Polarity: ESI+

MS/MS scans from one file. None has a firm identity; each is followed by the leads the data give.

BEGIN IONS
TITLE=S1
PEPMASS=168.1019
71.049 290 C4H7O+ (loss of C5H7NO)
80.945 185
81.070 60 C6H9+ (loss of C3H5NO2)
82.065 205 C5H8N+ (loss of C4H6O2)
95.086 43 C7H11+ (loss of C2H3NO2)
98.060 999 C5H8NO+ (loss of C4H6O)
98.955 94
109.065 58 C7H9O+ (loss of C2H5NO)
110.060 987 C6H8NO+ (loss of C3H6O)
116.966 948
123.116 40
139.002 52
139.982 559
144.961 321
150.055 50
150.091 94 C9H12NO+ (loss of H2O)
168.102 579 C9H14NO2+ (precursor)
END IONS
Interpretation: Ion formula probably C9H14NO2+.

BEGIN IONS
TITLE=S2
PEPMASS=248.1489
69.972 146
194.117 999 C11H16NO2+ (loss of 3 H2O)
195.087 105
END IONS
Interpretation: Ion formula probably C11H22NO5+.

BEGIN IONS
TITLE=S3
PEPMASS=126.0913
58.065 94 C3H8N+ (loss of C4H4O)
69.034 515 C4H5O+ (loss of C3H7N)
70.065 45 C4H8N+ (loss of C3H4O)
80.945 26
84.960 77
98.060 511 C5H8NO+ (loss of C2H4)
98.096 137 C6H12N+ (loss of CO)
116.966 73
119.967 22
126.091 999 C7H12NO+ (precursor)
END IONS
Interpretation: Ion C7H12NO+, likely [M+H]+ of C7H11NO; structure open.

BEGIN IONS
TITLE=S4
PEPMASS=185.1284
98.060 102 C5H8NO+ (loss of C4H9NO)
100.076 70 C5H10NO+ (loss of C4H7NO)
125.107 205 C7H13N2+ (loss of C2H4O2)
126.091 999 C7H12NO+ from *CCCN1CCCC1=O
143.118 141 C7H15N2O+ (loss of C2H2O)
185.129 152 C9H17N2O2+ (precursor)
END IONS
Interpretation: [M+H]+ of C9H16N2O2, probably N-[3-(2-oxopyrrolidin-1-yl)propyl]acetamide, CC(=O)NCCCN1CCCC1=O. Likely class: Pyrrolidines.
Chance of each structure for C9H16N2O2 [M+H]+: N-[3-(2-oxopyrrolidin-1-yl)propyl]acetamide, CC(=O)NCCCN1CCCC1=O 0.77; none of these 0.23

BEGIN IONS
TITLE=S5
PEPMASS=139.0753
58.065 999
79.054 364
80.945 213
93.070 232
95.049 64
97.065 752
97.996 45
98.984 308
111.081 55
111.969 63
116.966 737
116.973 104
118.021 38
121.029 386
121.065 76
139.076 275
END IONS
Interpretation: Ion C8H11O2+, likely [M+H]+ of C8H10O2; structure open. Much of the strong signal is not assigned to this ion.

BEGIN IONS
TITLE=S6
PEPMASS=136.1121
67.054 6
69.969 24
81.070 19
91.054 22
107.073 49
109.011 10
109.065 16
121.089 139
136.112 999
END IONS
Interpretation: Mass differences fit C2H7N to 91.054. Tentative formulas, best first: C9H14N+ (71% of fragment height). The first would be C9H13N as [M+H]+. Assuming C9H14N+: fragments: 91.054 C7H7+, 81.070 C6H9+.

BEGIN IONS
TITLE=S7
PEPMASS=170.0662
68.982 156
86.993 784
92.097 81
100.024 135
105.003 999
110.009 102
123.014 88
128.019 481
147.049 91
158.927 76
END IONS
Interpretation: Likely magnesium adduct ion: MgC6H12NO3+.

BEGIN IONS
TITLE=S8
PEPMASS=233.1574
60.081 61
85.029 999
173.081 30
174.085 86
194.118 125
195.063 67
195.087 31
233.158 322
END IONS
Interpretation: Low-mass fragments fit 60.081 C3H10N+. Tentative formulas, best first: C12H25O2S+ (38% of fragment height).
